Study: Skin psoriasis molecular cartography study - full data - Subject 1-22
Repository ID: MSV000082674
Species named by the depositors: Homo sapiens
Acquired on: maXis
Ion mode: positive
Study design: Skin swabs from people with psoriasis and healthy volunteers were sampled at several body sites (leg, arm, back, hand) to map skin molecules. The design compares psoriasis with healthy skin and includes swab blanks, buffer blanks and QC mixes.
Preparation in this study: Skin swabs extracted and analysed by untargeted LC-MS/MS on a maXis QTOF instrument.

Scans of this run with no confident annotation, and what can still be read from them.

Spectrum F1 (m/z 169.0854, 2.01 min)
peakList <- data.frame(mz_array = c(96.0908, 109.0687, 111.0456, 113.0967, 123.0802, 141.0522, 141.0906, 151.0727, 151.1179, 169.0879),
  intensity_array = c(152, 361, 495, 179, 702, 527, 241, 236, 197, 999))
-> Likely formula C9H12O3 ([M+H]+, ion C9H13O3+).

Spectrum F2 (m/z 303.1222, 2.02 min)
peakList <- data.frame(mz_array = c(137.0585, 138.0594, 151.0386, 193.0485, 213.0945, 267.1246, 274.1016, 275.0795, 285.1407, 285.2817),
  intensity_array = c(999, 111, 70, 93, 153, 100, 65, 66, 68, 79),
  label = c("C8H9O2+", NA, "C8H7O3+", "C10H9O4+", NA, NA, NA, NA, NA, NA))
-> Likely formula C17H18O5 ([M+H]+, ion C17H19O5+). Confidence 0.80.
Candidates for C17H18O5 [M+H]+, with the chance of each: COc1ccc(CCC(=O)c2c(O)cc(C)cc2O)cc1O: 10%; none of these: 90%

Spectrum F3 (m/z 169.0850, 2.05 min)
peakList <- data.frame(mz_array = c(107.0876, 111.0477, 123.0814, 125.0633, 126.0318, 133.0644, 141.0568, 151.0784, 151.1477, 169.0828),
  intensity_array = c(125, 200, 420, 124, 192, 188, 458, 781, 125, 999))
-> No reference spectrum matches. No formula scored well. Mass differences fit 2 H2O to 133.0644. Low-mass fragments fit 123.0814 C8H11O+.

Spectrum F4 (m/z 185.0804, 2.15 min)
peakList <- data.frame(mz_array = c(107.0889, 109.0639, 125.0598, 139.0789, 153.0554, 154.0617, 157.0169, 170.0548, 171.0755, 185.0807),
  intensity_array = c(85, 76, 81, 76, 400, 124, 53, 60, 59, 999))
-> Likely formula C9H12O4 ([M+H]+, ion C9H13O4+).

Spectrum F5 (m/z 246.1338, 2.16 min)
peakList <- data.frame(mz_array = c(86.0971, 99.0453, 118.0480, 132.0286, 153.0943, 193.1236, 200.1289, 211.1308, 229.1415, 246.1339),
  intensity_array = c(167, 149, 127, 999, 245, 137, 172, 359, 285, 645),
  label = c("C5H12N+", NA, NA, "C4H6NO4+", NA, NA, "C10H18NO3+ loss of CH2O2", NA, NA, "C11H20NO5+ precursor"))
-> Tentative composition C11H20NO5+. Confidence 0.59.

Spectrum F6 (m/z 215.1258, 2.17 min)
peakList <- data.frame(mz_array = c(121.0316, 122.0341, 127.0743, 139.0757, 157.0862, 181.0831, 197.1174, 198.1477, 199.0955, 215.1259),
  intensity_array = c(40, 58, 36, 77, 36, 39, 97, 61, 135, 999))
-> Tentative composition C9H20NaO4+. Another ion of the same compound would help confirm this.

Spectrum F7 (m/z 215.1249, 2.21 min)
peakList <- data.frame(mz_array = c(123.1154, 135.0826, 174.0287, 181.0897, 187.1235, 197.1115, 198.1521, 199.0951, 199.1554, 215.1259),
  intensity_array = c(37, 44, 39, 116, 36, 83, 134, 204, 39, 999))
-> Tentative composition C9H20NaO4+. Another ion of the same compound would help confirm this.

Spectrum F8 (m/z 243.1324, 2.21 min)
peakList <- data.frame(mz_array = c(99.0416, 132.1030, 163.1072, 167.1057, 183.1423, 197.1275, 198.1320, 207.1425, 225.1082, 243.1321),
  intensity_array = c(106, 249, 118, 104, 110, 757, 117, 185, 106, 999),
  label = c(NA, NA, "C6H15N2O3+ loss of C5H4O", "C10H15O2+ loss of CH4N2O2", NA, "C10H17N2O2+ loss of CH2O2", NA, NA, NA, "C11H19N2O4+ precursor"))
-> Likely formula C11H18N2O4 ([M+H]+, ion C11H19N2O4+). Likely class: Carboxylic acids and derivatives. A better scan would help confirm this. Confidence 0.78.
Candidates for C11H18N2O4 [M+H]+, with the chance of each: Pyroglutamylleucine, CC(C)CC(NC(=O)C1CCC(=O)N1)C(=O)O: 34%; PyroglutamylIsoleucine, CCC(C)C(NC(=O)C1CCC(=O)N1)C(=O)O: 14%; 2-[(5-oxopyrrolidine-2-carbonyl)amino]hexanoic acid, CCCCC(NC(=O)C1CCC(=O)N1)C(=O)O: 4%; none of these: 48%

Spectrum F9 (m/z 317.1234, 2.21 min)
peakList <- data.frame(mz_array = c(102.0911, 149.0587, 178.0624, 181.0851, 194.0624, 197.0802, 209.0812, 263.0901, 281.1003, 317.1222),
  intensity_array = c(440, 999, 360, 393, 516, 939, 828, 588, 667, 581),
  label = c(NA, "C9H9O2+", "C10H10O3+•", "C10H13O3+", NA, "C10H13O4+", "C11H13O4+", "C14H15O5+ loss of 3 H2O", "C14H17O6+ loss of 2 H2O", "C14H21O8+ precursor"))
-> Likely formula C14H20O8 ([M+H]+, ion C14H21O8+). Confidence 0.86.

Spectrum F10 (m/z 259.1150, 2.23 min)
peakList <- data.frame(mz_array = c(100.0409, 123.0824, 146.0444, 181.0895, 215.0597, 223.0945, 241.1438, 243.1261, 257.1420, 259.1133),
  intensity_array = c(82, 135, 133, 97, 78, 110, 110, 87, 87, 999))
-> Tentative composition C10H20NaO6+. Another ion of the same compound would help confirm this.

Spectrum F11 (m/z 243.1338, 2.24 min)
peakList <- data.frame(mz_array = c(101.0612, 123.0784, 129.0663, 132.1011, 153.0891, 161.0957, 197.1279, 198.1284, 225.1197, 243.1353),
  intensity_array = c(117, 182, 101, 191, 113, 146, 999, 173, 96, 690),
  label = c(NA, NA, "C5H9N2O2+", "C6H14NO2+", NA, NA, "C10H17N2O2+ loss of CH2O2", NA, NA, "C11H19N2O4+ precursor"))
-> Likely formula C11H18N2O4 ([M+H]+, ion C11H19N2O4+). Likely class: Carboxylic acids and derivatives. Confidence 0.81.
Candidates for C11H18N2O4 [M+H]+, with the chance of each: Pyroglutamylleucine, CC(C)CC(NC(=O)C1CCC(=O)N1)C(=O)O: 26%; PyroglutamylIsoleucine, CCC(C)C(NC(=O)C1CCC(=O)N1)C(=O)O: 6%; none of these: 68%

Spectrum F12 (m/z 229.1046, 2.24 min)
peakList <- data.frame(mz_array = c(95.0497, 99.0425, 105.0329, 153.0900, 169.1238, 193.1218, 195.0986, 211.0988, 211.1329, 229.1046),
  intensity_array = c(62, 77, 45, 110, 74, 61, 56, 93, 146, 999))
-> The ion is C9H18NaO5+. Another ion of the same compound would help confirm this.

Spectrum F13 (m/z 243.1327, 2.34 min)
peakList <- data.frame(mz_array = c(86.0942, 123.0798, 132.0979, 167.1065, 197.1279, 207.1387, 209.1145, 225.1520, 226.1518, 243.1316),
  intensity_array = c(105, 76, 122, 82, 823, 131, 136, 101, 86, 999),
  label = c(NA, "C8H11O+", NA, "C10H15O2+ loss of CH4N2O2", "C10H17N2O2+ loss of CH2O2", NA, NA, NA, NA, "C11H19N2O4+ precursor"))
-> Tentative composition C11H19N2O4+. Likely class: Carboxylic acids and derivatives. Confidence 0.59.
Candidates for C11H18N2O4 [M+H]+, with the chance of each: Pyroglutamylleucine, CC(C)CC(NC(=O)C1CCC(=O)N1)C(=O)O: 38%; PyroglutamylIsoleucine, CCC(C)C(NC(=O)C1CCC(=O)N1)C(=O)O: 4%; none of these: 58%

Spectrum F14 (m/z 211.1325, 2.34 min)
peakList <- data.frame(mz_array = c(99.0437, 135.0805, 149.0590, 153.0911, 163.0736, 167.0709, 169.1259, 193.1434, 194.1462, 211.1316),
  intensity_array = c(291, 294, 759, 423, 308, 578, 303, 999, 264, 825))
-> The ion is C12H19O3+.

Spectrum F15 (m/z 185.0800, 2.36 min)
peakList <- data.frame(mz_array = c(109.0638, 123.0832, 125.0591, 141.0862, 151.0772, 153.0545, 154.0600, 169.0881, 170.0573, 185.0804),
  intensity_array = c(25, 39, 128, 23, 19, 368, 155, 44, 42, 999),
  label = c("C7H9O+ loss of C2H4O3", NA, "C7H9O2+ loss of C2H4O2", NA, NA, "C8H9O3+ loss of CH4O", NA, NA, "C8H10O4+•", "C9H13O4+ precursor"))
-> Likely formula C9H12O4 ([M+H]+, ion C9H13O4+). A better scan would help confirm this. Confidence 0.78.
Candidates for C9H12O4 [M+H]+, with the chance of each: 2,4,5-trimethoxyphenol, COc1cc(OC)c(OC)cc1O: 4%; 2,3,5-trimethoxyphenol, COc1cc(O)c(OC)c(OC)c1: 4%; 3,4,5-Trimethoxyphenol, COc1cc(O)cc(OC)c1OC: 3%; none of these: 89%

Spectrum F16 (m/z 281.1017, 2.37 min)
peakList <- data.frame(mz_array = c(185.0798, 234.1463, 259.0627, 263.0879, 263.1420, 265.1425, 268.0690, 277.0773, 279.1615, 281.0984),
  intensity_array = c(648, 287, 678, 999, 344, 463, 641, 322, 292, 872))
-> Tentative composition C14H17O6+. A better scan would help confirm this.

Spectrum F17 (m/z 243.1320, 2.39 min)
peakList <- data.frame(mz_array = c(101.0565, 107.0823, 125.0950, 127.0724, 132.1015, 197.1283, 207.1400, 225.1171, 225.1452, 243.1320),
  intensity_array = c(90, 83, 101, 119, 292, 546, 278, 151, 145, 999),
  label = c(NA, "C3H11N2O2+", "C8H13O+", NA, "C6H14NO2+", "C10H17N2O2+ loss of CH2O2", NA, NA, NA, "C11H19N2O4+ precursor"))
-> Likely formula C11H18N2O4 ([M+H]+, ion C11H19N2O4+). Likely class: Carboxylic acids and derivatives. A better scan would help confirm this. Confidence 0.86.
Candidates for C11H18N2O4 [M+H]+, with the chance of each: Pyroglutamylleucine, CC(C)CC(NC(=O)C1CCC(=O)N1)C(=O)O: 31%; PyroglutamylIsoleucine, CCC(C)C(NC(=O)C1CCC(=O)N1)C(=O)O: 5%; none of these: 64%

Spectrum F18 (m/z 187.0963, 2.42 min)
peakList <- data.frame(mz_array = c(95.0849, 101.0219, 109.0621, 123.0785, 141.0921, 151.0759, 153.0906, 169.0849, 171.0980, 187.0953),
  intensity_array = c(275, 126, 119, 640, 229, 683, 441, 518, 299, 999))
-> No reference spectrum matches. No formula scored well. Mass differences fit H2O to 169.0849, 2 H2O to 151.0759. Low-mass fragments fit 95.0849 C7H11+.

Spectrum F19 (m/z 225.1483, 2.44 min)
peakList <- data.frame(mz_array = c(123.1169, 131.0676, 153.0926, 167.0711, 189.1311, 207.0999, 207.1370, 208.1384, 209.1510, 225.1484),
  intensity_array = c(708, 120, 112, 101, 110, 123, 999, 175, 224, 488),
  label = c("C9H15+", NA, NA, "C9H11O3+ loss of C4H10", NA, NA, "C13H19O2+ loss of H2O", NA, NA, "C13H21O3+ precursor"))
-> Likely formula C13H20O3 ([M+H]+, ion C13H21O3+). Confidence 0.74.
Candidates for C13H20O3 [M+H]+, with the chance of each: CC(=O)C=CC12CC(O)CC(C)(C)C1(C)O2: 7%; CC(=O)C=CC12OC1(C)CC(O)CC2(C)C: 6%; none of these: 87%

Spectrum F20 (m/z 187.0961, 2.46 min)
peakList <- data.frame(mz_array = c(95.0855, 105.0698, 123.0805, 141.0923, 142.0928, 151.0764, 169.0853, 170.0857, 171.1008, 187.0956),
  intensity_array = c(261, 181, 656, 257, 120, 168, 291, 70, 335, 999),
  label = c("C7H11+ loss of C2H4O4", "C8H9+ loss of CH6O4", "C8H11O+ loss of CH2O2 + H2O", NA, NA, NA, "C9H13O3+ loss of H2O", NA, NA, "C9H15O4+ precursor"))
-> Likely formula C9H14O4 ([M+H]+, ion C9H15O4+). Confidence 0.89.

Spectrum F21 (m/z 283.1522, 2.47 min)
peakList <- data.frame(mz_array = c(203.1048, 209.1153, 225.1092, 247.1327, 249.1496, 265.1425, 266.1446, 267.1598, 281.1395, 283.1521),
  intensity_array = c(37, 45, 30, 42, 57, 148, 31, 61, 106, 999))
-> Tentative composition C15H23O5+. A better scan would help confirm this.

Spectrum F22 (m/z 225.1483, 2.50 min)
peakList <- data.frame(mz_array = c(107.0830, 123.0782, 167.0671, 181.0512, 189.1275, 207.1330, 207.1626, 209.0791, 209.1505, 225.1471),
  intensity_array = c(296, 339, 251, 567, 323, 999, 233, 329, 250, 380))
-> Tentative composition C13H21O3+. Some main peaks are unassigned, so the spectrum may be mixed.

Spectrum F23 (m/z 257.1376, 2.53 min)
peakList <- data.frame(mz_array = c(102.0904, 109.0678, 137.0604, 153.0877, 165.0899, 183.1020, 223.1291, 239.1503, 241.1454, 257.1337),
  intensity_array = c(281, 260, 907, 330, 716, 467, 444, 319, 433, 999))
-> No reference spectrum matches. No formula scored well.

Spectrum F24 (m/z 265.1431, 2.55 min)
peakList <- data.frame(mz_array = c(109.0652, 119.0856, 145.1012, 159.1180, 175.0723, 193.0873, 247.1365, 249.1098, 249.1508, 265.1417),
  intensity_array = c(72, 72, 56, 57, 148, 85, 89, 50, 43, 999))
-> Likely formula C15H20O4 ([M+H]+, ion C15H21O4+).

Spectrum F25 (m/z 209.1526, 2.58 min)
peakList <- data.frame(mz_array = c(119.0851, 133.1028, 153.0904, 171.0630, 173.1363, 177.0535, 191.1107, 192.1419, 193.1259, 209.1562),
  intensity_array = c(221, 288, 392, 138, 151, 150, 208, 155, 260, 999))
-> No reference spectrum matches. No formula scored well. Mass differences fit C4H8 to 153.0904. Low-mass fragments fit 119.0851 C9H11+.

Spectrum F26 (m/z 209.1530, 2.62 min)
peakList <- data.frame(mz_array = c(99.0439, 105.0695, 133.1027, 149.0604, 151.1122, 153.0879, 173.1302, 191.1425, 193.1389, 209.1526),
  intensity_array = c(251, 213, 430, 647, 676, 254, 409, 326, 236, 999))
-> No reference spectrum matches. No formula scored well. Mass differences fit H2O to 191.1425. Low-mass fragments fit 151.1122 C10H15O+, 105.0695 C8H9+.

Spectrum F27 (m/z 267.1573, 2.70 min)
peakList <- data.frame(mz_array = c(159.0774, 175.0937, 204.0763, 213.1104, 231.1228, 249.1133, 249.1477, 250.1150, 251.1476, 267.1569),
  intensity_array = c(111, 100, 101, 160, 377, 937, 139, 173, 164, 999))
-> Tentative composition C15H23O4+. A better scan would help confirm this. Some main peaks are unassigned, so the spectrum may be mixed.

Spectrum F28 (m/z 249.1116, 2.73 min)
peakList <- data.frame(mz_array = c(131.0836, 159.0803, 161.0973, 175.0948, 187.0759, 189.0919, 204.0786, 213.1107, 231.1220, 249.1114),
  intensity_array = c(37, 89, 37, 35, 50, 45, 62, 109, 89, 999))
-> The ion is C14H17O4+.

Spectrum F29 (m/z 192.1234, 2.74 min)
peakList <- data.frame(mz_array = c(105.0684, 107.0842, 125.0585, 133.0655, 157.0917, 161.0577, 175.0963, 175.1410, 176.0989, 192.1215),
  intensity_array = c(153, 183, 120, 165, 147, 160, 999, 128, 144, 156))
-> Tentative composition C8H18NO4+.

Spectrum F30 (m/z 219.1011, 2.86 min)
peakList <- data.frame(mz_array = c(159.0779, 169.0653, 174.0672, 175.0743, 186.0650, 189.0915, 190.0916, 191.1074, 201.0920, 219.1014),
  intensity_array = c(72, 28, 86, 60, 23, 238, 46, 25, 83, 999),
  label = c(NA, "C12H9O+ loss of CH6O2", "C11H10O2+•", "C11H11O2+ loss of C2H4O", NA, "C12H13O2+ loss of CH2O", NA, "C12H15O2+ loss of CO", "C13H13O2+ loss of H2O", "C13H15O3+ precursor"))
-> Likely formula C13H14O3 ([M+H]+, ion C13H15O3+). Confidence 0.79.

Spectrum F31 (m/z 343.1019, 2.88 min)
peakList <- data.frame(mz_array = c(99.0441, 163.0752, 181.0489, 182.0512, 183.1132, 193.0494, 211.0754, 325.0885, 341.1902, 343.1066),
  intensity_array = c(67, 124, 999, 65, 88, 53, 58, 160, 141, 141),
  label = c("C5H7O2+", "C10H11O2+", "C9H9O4+", NA, NA, "C10H9O4+", "C14H11O2+", NA, NA, NA))
-> Tentative composition C15H19O9+. A better scan would help confirm this. Confidence 0.81.

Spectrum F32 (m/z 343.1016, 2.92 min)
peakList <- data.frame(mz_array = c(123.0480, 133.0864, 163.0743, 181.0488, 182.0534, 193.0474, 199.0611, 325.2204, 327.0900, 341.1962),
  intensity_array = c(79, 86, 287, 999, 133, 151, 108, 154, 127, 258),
  label = c(NA, "C6H13O3+", "C10H11O2+", "C9H9O4+", NA, NA, "C9H11O5+", NA, NA, NA))
-> Tentative composition C15H19O9+. Confidence 0.61.

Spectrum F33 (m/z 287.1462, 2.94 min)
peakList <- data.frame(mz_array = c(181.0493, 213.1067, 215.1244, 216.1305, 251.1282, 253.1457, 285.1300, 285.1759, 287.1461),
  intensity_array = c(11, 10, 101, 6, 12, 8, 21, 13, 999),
  label = c(NA, NA, "C9H20NaO4+ loss of C3H4O2", NA, NA, NA, NA, NA, "C12H24NaO6+ precursor"))
-> Tentative composition C12H24NaO6+. A better scan would help confirm this. Confidence 0.87.

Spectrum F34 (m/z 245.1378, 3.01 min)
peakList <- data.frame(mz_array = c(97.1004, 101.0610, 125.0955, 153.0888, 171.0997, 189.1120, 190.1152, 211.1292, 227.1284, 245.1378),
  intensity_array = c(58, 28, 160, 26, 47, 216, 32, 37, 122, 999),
  label = c("C7H13+", NA, "C8H13O+", NA, NA, "C9H17O4+ loss of C3H4O", NA, NA, "C12H19O4+ loss of H2O", "C12H21O5+ precursor"))
-> The ion is C12H21O5+. A better scan would help confirm this. Confidence 0.92.
